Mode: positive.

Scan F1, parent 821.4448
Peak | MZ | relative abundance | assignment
1 | 70.0655 | 0.500 | C4H8N+
2 | 72.0811 | 0.283 | C4H10N+
3 | 84.0446 | 0.115 | C4H6NO+
4 | 84.0809 | 0.161 | C5H10N+
5 | 86.0966 | 1.000 | C5H12N+
6 | 87.1000 | 0.089 | 
7 | 101.0712 | 0.045 | C4H9N2O+
8 | 102.0550 | 0.090 | C4H8NO2+
9 | 104.0528 | 0.045 | 
10 | 110.0715 | 0.134 | C5H8N3+
11 | 120.0809 | 0.161 | C8H10N+
12 | 129.1024 | 0.113 | C6H13N2O+
13 | 136.0762 | 0.220 | C8H10NO+
14 | 159.0918 | 0.031 | 
15 | 171.1130 | 0.033 | 
16 | 197.1288 | 0.030 | 
17 | 199.0721 | 0.032 | 
18 | 201.1233 | 0.043 | C9H17N2O3+
19 | 226.0831 | 0.092 | C9H12N3O4+
20 | 249.1603 | 0.034 | 
21 | 298.1412 | 0.040 | 
22 | 301.1149 | 0.036 | 
23 | 316.1514 | 0.037 | 
Annotation?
Tentative composition C43H61N6O10+. Another ion of the same compound would help confirm this. Retention 3.5 min.

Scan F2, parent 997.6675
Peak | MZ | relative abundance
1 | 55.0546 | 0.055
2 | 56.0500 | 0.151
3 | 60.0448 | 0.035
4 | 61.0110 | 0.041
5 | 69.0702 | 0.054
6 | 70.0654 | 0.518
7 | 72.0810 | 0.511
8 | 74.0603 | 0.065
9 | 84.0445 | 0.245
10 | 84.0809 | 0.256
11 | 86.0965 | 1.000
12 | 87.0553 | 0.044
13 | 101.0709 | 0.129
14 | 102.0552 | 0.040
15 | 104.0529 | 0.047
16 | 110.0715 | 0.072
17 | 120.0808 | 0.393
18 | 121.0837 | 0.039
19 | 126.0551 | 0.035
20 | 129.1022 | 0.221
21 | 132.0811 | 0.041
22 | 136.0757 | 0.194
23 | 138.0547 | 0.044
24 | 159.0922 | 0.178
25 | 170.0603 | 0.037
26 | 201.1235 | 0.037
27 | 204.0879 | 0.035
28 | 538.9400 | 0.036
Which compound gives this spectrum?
Low-mass fragments fit 159.0922 C10H11N2+, 136.0757 C8H10NO+, 129.1022 C6H13N2O+, 120.0808 C8H10N+, 110.0715 C5H8N3+, 101.0709 C4H9N2O+, 86.0965 C5H12N+, 84.0809 C5H10N+, 84.0445 C4H6NO+, 74.0603 C3H8NO+, 72.0810 C4H10N+, 70.0654 C4H8N+, 69.0702 C5H9+, 56.0500 C3H6N+, 55.0546 C4H7+. Possible markers: 159.0922 (tryptophan immonium), 136.0757 (tyrosine immonium), 120.0808 (phenylalanine immonium). No formula scored well. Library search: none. Retention 4.9 min.

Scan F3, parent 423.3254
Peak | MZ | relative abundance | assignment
1 | 57.0703 | 0.050 | C4H9+
2 | 57.8987 | 0.038 | 
3 | 63.8924 | 0.039 | 
4 | 71.0857 | 0.086 | C5H11+
5 | 81.0702 | 0.069 | C6H9+
6 | 85.1016 | 0.049 | C6H13+
7 | 98.9843 | 0.257 | 
8 | 118.8968 | 0.051 | 
9 | 119.0857 | 0.110 | C9H11+
10 | 123.1168 | 0.070 | C9H15+
11 | 154.0662 | 0.048 | 
12 | 155.0103 | 0.491 | 
13 | 165.0914 | 1.000 | C10H13O2+
14 | 166.0934 | 0.057 | 
15 | 183.0416 | 0.449 | 
16 | 201.1651 | 0.058 | 
17 | 203.1793 | 0.071 | C15H23+
18 | 205.1234 | 0.112 | C13H17O2+
19 | 240.9527 | 0.048 | 
20 | 355.3976 | 0.058 | 
Which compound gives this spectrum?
Ion formula C29H43O2+; adduct and structure open. A better scan would help confirm this. Retention 8.0 min.
Chance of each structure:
  CC(C)=CCCC(C)=CC=CC(C)=CCCC1(C)CCc2c(C)c(O)c(C)c(C)c2O1 as [M+H]+: 18%
  Vatiquinone, CC(C)=CCCC(C)=CCCC(C)=CCCC(C)(O)CCC1=C(C)C(=O)C(C)=C(C)C1=O as [M+H-H2O]+: 17%
  other: 65%

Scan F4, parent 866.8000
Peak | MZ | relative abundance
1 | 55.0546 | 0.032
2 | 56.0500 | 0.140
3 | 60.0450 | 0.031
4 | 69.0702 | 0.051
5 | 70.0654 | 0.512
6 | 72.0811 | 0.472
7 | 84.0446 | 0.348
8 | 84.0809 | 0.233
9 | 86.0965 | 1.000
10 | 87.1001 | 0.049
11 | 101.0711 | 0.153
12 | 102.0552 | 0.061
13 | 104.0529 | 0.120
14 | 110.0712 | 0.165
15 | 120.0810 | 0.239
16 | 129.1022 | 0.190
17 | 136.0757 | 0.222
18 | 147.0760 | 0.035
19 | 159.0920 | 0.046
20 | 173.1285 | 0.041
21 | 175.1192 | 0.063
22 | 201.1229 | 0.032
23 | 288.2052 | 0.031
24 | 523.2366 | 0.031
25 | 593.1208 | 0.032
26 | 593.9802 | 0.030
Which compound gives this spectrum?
Low-mass fragments fit 136.0757 C8H10NO+, 129.1022 C6H13N2O+, 120.0810 C8H10N+, 110.0712 C5H8N3+, 102.0552 C4H8NO2+, 101.0711 C4H9N2O+, 86.0965 C5H12N+, 84.0809 C5H10N+, 84.0446 C4H6NO+, 72.0811 C4H10N+, 70.0654 C4H8N+, 69.0702 C5H9+, 56.0500 C3H6N+. Possible markers: 136.0757 (tyrosine immonium), 120.0810 (phenylalanine immonium), 110.0712 (histidine immonium). No formula scored well. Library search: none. Retention 5.0 min.

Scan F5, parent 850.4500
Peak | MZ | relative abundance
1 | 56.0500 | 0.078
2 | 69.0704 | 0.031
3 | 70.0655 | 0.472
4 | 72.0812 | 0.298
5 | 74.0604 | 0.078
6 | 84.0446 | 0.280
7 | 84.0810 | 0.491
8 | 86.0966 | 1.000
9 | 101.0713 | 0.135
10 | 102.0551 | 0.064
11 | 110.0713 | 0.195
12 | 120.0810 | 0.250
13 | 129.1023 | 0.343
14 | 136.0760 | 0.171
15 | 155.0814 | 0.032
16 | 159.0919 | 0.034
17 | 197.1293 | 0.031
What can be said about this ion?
Low-mass fragments fit 136.0760 C8H10NO+, 129.1023 C6H13N2O+, 120.0810 C8H10N+, 110.0713 C5H8N3+, 102.0551 C4H8NO2+, 101.0713 C4H9N2O+, 86.0966 C5H12N+, 84.0810 C5H10N+, 84.0446 C4H6NO+, 74.0604 C3H8NO+, 72.0812 C4H10N+, 70.0655 C4H8N+, 56.0500 C3H6N+. Possible markers: 136.0760 (tyrosine immonium), 120.0810 (phenylalanine immonium), 110.0713 (histidine immonium). No formula scored well. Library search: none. Retention 4.3 min.

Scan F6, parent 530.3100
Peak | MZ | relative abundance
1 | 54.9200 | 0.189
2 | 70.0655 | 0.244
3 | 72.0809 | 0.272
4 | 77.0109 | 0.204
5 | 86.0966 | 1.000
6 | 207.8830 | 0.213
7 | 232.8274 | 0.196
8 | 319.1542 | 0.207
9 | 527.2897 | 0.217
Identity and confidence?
Low-mass fragments fit 86.0966 C5H12N+, 72.0809 C4H10N+, 70.0655 C4H8N+. Possible markers: 86.0966 (leucine or isoleucine immonium), 70.0655 (proline immonium). Formula candidates: C30H44NO7+ (score 0.12, explains 72%). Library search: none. Retention 4.6 min.

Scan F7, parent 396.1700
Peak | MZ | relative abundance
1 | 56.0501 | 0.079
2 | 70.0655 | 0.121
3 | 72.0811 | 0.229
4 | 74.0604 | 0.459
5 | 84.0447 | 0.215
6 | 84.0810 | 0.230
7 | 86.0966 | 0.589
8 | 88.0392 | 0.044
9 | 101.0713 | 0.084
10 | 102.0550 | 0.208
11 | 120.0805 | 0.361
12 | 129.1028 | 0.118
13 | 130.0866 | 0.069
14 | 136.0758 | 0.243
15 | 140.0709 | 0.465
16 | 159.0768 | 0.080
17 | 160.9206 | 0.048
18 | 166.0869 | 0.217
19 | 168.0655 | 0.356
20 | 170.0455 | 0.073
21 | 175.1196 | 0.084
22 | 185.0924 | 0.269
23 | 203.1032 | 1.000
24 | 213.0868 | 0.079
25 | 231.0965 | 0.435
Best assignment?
Low-mass fragments fit 168.0655 C8H10NO3+, 166.0869 C9H12NO2+, 159.0768 C6H11N2O3+, 140.0709 C7H10NO2+, 136.0758 C8H10NO+, 130.0866 C6H12NO2+, 129.1028 C6H13N2O+, 120.0805 C8H10N+, 102.0550 C4H8NO2+, 101.0713 C4H9N2O+, 86.0966 C5H12N+, 84.0810 C5H10N+, 84.0447 C4H6NO+, 74.0604 C3H8NO+, 72.0811 C4H10N+, 70.0655 C4H8N+, 56.0501 C3H6N+. Possible markers: 136.0758 (tyrosine immonium), 120.0805 (phenylalanine immonium), 86.0966 (leucine or isoleucine immonium). Formula candidates: C17H26N5O4S+ (score 0.20, explains 100%). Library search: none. Retention 1.6 min.

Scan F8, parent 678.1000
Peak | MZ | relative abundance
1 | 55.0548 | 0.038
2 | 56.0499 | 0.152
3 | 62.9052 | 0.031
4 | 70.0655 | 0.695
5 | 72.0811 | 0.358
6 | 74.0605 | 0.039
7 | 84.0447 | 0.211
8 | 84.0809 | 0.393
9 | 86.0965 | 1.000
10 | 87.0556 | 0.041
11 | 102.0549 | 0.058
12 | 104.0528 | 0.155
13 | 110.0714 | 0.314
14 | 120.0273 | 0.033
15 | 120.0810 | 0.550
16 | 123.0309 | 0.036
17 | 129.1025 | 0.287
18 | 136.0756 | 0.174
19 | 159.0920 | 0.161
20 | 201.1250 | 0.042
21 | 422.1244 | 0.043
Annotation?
Low-mass fragments fit 159.0920 C10H11N2+, 136.0756 C8H10NO+, 129.1025 C6H13N2O+, 120.0810 C8H10N+, 110.0714 C5H8N3+, 102.0549 C4H8NO2+, 86.0965 C5H12N+, 84.0809 C5H10N+, 84.0447 C4H6NO+, 72.0811 C4H10N+, 70.0655 C4H8N+, 56.0499 C3H6N+. Possible markers: 159.0920 (tryptophan immonium), 136.0756 (tyrosine immonium), 120.0810 (phenylalanine immonium). No formula scored well. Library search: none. Retention 4.4 min.

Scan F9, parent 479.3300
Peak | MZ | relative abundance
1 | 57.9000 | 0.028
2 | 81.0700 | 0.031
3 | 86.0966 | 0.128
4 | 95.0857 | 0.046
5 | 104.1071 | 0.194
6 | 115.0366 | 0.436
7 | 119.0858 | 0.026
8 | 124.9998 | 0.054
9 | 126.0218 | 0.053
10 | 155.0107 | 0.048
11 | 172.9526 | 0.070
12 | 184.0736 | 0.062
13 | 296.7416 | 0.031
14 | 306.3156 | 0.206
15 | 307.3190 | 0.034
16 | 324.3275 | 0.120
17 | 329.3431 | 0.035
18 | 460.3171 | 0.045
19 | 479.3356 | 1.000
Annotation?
Low-mass fragments fit 119.0858 C9H11+, 104.1071 C5H14NO+, 95.0857 C7H11+, 86.0966 C5H12N+, 81.0700 C6H9+. Possible markers: 104.1071 (choline). No formula scored well. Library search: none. Retention 6.8 min.

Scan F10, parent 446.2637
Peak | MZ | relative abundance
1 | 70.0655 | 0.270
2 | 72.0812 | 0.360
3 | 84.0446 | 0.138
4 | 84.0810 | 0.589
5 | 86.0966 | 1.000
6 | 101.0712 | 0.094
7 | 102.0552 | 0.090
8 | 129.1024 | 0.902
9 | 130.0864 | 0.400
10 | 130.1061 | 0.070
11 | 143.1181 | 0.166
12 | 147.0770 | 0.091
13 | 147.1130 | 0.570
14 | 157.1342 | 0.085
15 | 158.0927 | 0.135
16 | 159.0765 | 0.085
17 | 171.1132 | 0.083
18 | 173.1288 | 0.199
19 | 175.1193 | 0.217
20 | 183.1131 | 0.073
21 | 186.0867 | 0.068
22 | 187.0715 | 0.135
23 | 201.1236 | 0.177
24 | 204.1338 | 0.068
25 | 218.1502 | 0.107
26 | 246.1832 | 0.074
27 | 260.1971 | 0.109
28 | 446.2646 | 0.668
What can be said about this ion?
Low-mass fragments fit 173.1288 C8H17N2O2+, 171.1132 C8H15N2O2+, 159.0765 C6H11N2O3+, 158.0927 C6H12N3O2+, 157.1342 C8H17N2O+, 147.1130 C6H15N2O2+, 147.0770 C5H11N2O3+, 143.1181 C7H15N2O+, 130.0864 C6H12NO2+, 129.1024 C6H13N2O+, 102.0552 C4H8NO2+, 101.0712 C4H9N2O+, 86.0966 C5H12N+, 84.0810 C5H10N+, 84.0446 C4H6NO+, 72.0812 C4H10N+, 70.0655 C4H8N+. Possible markers: 86.0966 (leucine or isoleucine immonium), 84.0810 (lysine or pipecolate immonium), 70.0655 (proline immonium). Formula candidates: C24H36N3O5+ (score 0.10, explains 95%). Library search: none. Retention 0.4 min.

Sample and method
Organism: Mus musculus
Instrument: Q Exactive
Study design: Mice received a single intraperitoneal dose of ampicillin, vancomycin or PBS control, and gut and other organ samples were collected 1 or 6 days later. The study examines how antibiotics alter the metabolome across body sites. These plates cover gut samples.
Sample: material: caecum; extract: methanol-water (1:1); method: reverse phase C18, positive ESI, Q Exactive
Project: ABX 3D Mouse Plates 1-16
